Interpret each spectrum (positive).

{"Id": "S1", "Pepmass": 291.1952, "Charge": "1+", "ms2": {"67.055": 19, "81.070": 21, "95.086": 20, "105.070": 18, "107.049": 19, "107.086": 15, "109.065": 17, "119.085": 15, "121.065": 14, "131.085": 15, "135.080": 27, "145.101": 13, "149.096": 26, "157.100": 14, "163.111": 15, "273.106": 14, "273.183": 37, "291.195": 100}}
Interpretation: The ion is C18H27O3+. (p = 1.00). Observed at 201 s.
Assigned peaks: 291.195 = C18H27O3+ precursor; 163.111 = C11H15O+; 157.100 = C12H13+; 149.096 = C10H13O+; 145.101 = C11H13+; 135.080 = C9H11O+; 131.085 = C10H11+; 121.065 = C8H9O+; 119.085 = C9H11+; 109.065 = C7H9O+; 107.086 = C8H11+; 107.049 = C7H7O+; 105.070 = C8H9+; 95.086 = C7H11+; 81.070 = C6H9+; 67.055 = C5H7+

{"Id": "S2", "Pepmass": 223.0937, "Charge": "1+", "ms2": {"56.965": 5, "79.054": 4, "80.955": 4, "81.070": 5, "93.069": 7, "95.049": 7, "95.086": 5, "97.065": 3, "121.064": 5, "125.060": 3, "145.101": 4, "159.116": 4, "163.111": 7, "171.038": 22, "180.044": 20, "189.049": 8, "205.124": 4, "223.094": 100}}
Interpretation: Ion formula probably C10H16NaO4+. Observed at 205 s.

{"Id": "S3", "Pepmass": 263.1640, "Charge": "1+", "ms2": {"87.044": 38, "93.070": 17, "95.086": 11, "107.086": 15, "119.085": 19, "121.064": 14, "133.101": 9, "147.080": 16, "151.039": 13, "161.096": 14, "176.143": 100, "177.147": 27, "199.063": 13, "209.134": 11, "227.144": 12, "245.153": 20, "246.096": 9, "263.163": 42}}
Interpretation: Ion formula probably C16H23O3+. (p = 0.89). Observed at 201 s.
Chance of each structure for C16H22O3 [M+H]+: C=C1CCCC2(C)CC3(OC)OC(=O)C(C)=C3CC12 (0.11); iso-A82775C, C=C(C)C=C=C1CC(O)C2OC2(CC=C(C)C)C1O (0.04); CC1C(=O)CC2C(C)(C)CCC3OC(=O)C=C1C32C (0.03); other (0.82)
Assigned peaks: 263.163 = C16H23O3+ precursor; 245.153 = C16H21O2+ loss of H2O; 161.096 = C11H13O+; 151.039 = C8H7O3+; 147.080 = C10H11O+; 133.101 = C10H13+; 121.064 = C8H9O+; 119.085 = C9H11+; 107.086 = C8H11+; 95.086 = C7H11+; 93.070 = C7H9+; 87.044 = C4H7O2+

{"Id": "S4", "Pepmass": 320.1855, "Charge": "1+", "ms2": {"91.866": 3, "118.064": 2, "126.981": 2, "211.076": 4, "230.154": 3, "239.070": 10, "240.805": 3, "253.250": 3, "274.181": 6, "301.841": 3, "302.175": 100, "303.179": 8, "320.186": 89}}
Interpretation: Likely formula C18H25NO4 ([M+H]+, ion C18H26NO4+). (p = 0.73). Observed at 200 s.
Assigned peaks: 320.186 = C18H26NO4+ precursor; 302.175 = C18H24NO3+ loss of H2O

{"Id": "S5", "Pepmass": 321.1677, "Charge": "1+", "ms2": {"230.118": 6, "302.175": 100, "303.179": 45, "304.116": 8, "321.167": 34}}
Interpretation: Ion formula probably C16H26NaO5+. A better scan would help confirm this. Some main peaks are unassigned, so the spectrum may be mixed. Observed at 200 s.

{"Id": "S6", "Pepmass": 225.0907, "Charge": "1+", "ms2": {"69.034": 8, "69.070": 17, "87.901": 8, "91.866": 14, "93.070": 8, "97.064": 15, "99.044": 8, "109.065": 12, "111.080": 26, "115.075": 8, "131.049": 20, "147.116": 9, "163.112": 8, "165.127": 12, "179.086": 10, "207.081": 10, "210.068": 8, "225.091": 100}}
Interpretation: The ion is C15H13O2+. Observed at 196 s.

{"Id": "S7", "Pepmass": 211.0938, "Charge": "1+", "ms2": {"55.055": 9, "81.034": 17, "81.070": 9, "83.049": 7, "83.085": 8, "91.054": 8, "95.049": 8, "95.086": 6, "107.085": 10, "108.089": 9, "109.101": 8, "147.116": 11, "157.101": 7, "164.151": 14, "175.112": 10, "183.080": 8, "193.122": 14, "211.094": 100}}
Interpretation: Likely formula C9H16O4 ([M+Na]+, ion C9H16NaO4+). (p = 0.72). Observed at 189 s.
Chance of each structure for C9H16O4 [M+Na]+: Azelaic acid, O=C(O)CCCCCCCC(=O)O (0.08); Suberic acid monomethyl ester, COC(=O)CCCCCCC(=O)O (0.04); other (0.88)
Assigned peaks: 211.094 = C9H16NaO4+ precursor; 109.101 = C8H13+; 107.085 = C8H11+; 95.086 = C7H11+; 95.049 = C6H7O+; 91.054 = C7H7+; 83.085 = C6H11+; 83.049 = C5H7O+; 81.070 = C6H9+; 81.034 = C5H5O+; 55.055 = C4H7+

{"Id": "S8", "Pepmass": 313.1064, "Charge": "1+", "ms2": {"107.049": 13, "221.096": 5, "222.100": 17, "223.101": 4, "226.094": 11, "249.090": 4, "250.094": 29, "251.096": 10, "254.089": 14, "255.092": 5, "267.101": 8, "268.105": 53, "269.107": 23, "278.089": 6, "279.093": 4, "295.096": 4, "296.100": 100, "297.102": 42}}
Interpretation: Ion formula probably C18H17O5+. A better scan would help confirm this. Some main peaks are unassigned, so the spectrum may be mixed. Observed at 205 s.

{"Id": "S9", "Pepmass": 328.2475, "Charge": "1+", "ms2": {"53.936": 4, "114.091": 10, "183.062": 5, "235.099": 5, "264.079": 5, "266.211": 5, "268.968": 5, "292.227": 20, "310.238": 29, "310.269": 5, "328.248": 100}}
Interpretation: Ion formula probably C18H34NO4+. (p = 0.87). Observed at 195 s.
Assigned peaks: 328.248 = C18H34NO4+ precursor; 310.238 = C18H32NO3+ loss of H2O; 292.227 = C18H30NO2+ loss of 2 H2O; 266.211 = C16H28NO2+ loss of C2H6O2; 114.091 = C6H12NO+

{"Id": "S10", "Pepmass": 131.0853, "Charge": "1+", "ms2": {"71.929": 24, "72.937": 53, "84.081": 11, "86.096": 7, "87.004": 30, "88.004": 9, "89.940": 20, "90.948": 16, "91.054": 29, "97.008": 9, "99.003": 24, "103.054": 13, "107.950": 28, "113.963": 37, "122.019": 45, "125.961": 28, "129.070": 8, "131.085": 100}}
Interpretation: Losses from the precursor: C2H4 to 103.054. Small ions: 129.070 C10H9+, 103.054 C8H7+, 91.054 C7H7+. Possible markers: 91.054 (benzyl or tropylium). Observed at 210 s.

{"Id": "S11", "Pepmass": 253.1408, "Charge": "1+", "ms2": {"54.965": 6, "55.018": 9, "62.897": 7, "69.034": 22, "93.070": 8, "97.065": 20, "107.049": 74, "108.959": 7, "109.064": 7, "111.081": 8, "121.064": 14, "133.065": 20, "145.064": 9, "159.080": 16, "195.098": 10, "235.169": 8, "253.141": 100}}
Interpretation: Small ions: 97.065 C6H9O+, 69.034 C4H5O+. Formula candidates: C12H22NaO4+ (score 0.13, explains 67%). Observed at 205 s.

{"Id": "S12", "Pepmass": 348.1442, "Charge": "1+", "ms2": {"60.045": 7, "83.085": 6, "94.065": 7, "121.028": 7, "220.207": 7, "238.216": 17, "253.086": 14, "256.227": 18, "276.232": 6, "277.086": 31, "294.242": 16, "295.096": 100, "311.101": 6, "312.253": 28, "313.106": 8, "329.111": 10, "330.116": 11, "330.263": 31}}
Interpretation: Likely formula C18H18O6 ([M+NH4]+, ion C18H22NO6+). (p = 0.82). Observed at 189 s.
Chance of each structure for C18H18O6 [M+NH4]+: O=C(O)CCc1ccc(O)c(-c2cc(CCC(=O)O)ccc2O)c1 (0.11); other (0.89)
Assigned peaks: 295.096 = C18H15O4+ loss of 2 H2O + NH3; 277.086 = C18H13O3+ loss of H9NO3; 253.086 = C16H13O3+ loss of C2H9NO3; 121.028 = C7H5O2+; 83.085 = C6H11+

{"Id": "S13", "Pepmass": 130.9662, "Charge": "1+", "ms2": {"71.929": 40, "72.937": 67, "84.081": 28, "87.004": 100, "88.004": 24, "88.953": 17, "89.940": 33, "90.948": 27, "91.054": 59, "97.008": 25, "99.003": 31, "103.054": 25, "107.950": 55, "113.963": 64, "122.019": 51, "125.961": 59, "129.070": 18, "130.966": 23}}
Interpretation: Reads as inorganic or metal-containing ion. (p = 0.80). Observed at 209 s.

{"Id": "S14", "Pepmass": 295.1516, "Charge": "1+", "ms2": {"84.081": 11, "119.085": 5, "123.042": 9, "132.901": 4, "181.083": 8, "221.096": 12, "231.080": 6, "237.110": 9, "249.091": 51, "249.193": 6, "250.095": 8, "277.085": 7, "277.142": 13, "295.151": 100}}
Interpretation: Losses from the precursor: H2O to 277.142. Small ions: 119.085 C9H11+, 84.081 C5H10N+. Possible markers: 84.081 (lysine or pipecolate immonium). Observed at 200 s.

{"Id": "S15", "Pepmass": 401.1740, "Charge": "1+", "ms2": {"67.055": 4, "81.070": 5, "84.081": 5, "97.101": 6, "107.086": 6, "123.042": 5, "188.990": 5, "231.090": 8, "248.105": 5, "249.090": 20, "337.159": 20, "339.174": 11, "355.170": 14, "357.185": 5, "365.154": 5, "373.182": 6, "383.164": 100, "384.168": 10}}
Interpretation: Losses from the precursor: H2O to 383.164, CH2O2 to 355.170, CH2O2 + H2O to 337.159. Small ions: 107.086 C8H11+, 97.101 C7H13+, 81.070 C6H9+. Observed at 193 s.

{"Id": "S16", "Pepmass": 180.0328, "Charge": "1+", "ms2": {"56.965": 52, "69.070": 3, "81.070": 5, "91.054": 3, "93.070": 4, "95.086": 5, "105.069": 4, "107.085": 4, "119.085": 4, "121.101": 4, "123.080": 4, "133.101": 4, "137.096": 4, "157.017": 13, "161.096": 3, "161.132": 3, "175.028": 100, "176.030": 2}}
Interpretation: Reads as calcium adduct ion (CaC7H10NO2+). (p = 0.60). Observed at 195 s.

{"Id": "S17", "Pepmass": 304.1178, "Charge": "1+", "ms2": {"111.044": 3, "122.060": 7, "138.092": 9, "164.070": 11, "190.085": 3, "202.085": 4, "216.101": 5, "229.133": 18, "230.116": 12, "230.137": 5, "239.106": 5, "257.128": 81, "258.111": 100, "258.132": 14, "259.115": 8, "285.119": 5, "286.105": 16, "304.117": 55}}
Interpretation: Small ions: 138.092 C8H12NO+, 122.060 C7H8NO+. Observed at 200 s.

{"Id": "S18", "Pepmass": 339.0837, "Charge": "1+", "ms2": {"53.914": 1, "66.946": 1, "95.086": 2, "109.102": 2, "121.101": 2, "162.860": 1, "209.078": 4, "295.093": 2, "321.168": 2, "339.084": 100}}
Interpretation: Ion formula probably C17H16NaO6+. Observed at 192 s.

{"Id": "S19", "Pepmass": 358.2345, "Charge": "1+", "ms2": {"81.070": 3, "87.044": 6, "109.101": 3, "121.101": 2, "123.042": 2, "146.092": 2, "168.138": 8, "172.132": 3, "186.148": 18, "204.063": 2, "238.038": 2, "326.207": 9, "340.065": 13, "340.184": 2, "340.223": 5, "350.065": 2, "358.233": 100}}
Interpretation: Ion formula probably C17H32N3O5+. A better scan would help confirm this. (p = 0.74). Observed at 202 s.
Assigned peaks: 358.233 = C17H32N3O5+ precursor; 340.223 = C17H30N3O4+ loss of H2O; 326.207 = C16H28N3O4+ loss of CH4O; 186.148 = C10H20NO2+; 172.132 = C9H18NO2+; 168.138 = C10H18NO+; 146.092 = C5H12N3O2+; 123.042 = C5H5N3O+•; 121.101 = C9H13+; 109.101 = C8H13+; 87.044 = C4H7O2+; 81.070 = C6H9+

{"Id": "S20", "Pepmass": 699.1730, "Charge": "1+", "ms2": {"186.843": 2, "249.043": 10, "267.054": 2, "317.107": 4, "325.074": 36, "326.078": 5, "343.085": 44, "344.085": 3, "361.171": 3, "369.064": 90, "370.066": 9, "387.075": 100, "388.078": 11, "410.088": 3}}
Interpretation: Formula candidates: C34H35O14S+ (score 0.57, explains 90%). If right, neutral C34H34O14S, [M+H]+. Assuming C34H35O14S+: assigned ions: 387.075 C16H19O9S+, 369.064 C16H17O8S+, 343.085 C15H19O7S+, 325.074 C15H17O6S+, 249.043 C9H13O6S+. Observed at 204 s.

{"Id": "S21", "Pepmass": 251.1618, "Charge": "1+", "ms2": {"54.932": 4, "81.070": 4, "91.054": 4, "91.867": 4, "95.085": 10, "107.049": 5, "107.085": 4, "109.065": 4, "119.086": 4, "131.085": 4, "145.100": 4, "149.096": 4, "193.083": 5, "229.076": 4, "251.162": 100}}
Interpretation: Ion formula probably C13H24NaO3+. A better scan would help confirm this. (p = 0.90). Observed at 208 s.
Chance of each structure for C13H24O3 [M+Na]+: menthyl lactate, CC1CCC(C(C)C)C(OC(=O)C(C)O)C1 (0.26); CC1CCC(C(C)C)C2(C1)OCC(CO)O2 (0.06); 3-[(2E)-3,7-dimethylocta-2,6-dienoxy]propane-1,2-diol, CC(C)=CCCC(C)=CCOCC(O)CO (0.04); other (0.64)
Assigned peaks: 251.162 = C13H24NaO3+ precursor; 193.083 = C9H14NaO3+ loss of C4H10; 149.096 = C10H13O+; 145.100 = C11H13+; 131.085 = C10H11+; 119.086 = C9H11+; 109.065 = C7H9O+; 107.085 = C8H11+; 107.049 = C7H7O+; 95.085 = C7H11+; 91.054 = C7H7+; 81.070 = C6H9+

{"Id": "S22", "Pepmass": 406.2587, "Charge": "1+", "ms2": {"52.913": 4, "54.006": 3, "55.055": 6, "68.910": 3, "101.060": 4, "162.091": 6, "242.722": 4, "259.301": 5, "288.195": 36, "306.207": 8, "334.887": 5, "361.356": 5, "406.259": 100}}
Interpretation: Likely formula C23H35NO5 ([M+H]+, ion C23H36NO5+). (p = 0.72). Observed at 205 s.
Assigned peaks: 406.259 = C23H36NO5+ precursor; 306.207 = C18H28NO3+; 288.195 = C18H26NO2+; 162.091 = C10H12NO+; 101.060 = C5H9O2+; 55.055 = C4H7+

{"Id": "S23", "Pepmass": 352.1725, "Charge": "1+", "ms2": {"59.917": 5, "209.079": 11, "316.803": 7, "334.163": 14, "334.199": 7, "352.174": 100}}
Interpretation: Ion formula probably C16H27NNaO6+. (p = 0.89). Observed at 201 s.
Assigned peaks: 352.174 = C16H27NNaO6+ precursor; 334.163 = C16H25NNaO5+ loss of H2O; 209.079 = C9H14NaO4+

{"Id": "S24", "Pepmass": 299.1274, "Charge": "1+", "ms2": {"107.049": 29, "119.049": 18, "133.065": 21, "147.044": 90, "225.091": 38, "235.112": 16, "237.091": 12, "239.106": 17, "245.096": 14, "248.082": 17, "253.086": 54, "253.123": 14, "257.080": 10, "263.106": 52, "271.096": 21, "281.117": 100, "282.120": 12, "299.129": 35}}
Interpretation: Likely Enterolactone, O=C1OCC(Cc2cccc(O)c2)C1Cc1cccc(O)c1 (C18H18O4, [M+H]+). (p = 0.74). Observed at 202 s.
Chance of each structure for C18H18O4 [M+H]+: Enterolactone, O=C1OCC(Cc2cccc(O)c2)C1Cc1cccc(O)c1 (0.74); other (0.26)
Assigned peaks: 299.129 = C18H19O4+ precursor; 281.117 = C18H17O3+ loss of H2O; 271.096 = C16H15O4+ loss of C2H4; 263.106 = C18H15O2+ loss of 2 H2O; 257.080 = C15H13O4+ loss of C3H6; 253.123 = C17H17O2+ loss of CH2O2; 253.086 = C16H13O3+ loss of C2H6O; 248.082 = C17H12O2+•; 245.096 = C18H13O+ loss of 3 H2O; 239.106 = C16H15O2+ loss of C2H4O2; 237.091 = C16H13O2+ loss of C2H6O2; 235.112 = C17H15O+ loss of CH2O2 + H2O; 225.091 = C15H13O2+ loss of C3H6O2; 147.044 = C9H7O2+; 133.065 = C9H9O+; 119.049 = C8H7O+; 107.049 = C7H7O+

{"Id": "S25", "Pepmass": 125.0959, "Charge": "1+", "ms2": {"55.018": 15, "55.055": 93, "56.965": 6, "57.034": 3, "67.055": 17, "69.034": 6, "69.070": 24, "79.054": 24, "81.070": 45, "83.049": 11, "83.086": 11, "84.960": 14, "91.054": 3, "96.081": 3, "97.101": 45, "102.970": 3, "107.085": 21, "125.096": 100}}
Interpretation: Likely formula C8H12O ([M+H]+, ion C8H13O+). (p = 0.79). Observed at 192 s.
Assigned peaks: 125.096 = C8H13O+ precursor; 107.085 = C8H11+ loss of H2O; 97.101 = C7H13+ loss of CO; 83.086 = C6H11+ loss of C2H2O; 83.049 = C5H7O+ loss of C3H6; 81.070 = C6H9+ loss of C2H4O; 79.054 = C6H7+ loss of C2H6O; 69.070 = C5H9+ loss of C3H4O; 69.034 = C4H5O+ loss of C4H8; 67.055 = C5H7+ loss of C3H6O; 55.055 = C4H7+ loss of C4H6O; 55.018 = C3H3O+ loss of C5H10

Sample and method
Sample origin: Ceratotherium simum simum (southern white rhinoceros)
Instrument: Q Exactive
Material: feces
Method: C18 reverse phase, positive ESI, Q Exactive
Sex: female
Extract: methanol-water (1:1)
Latitude and longitude as deposited: 32.88 N, 117.23 W
Setting: zoo
Health: healthy
Title: SD Zoo - Rhino fecal samples 2019
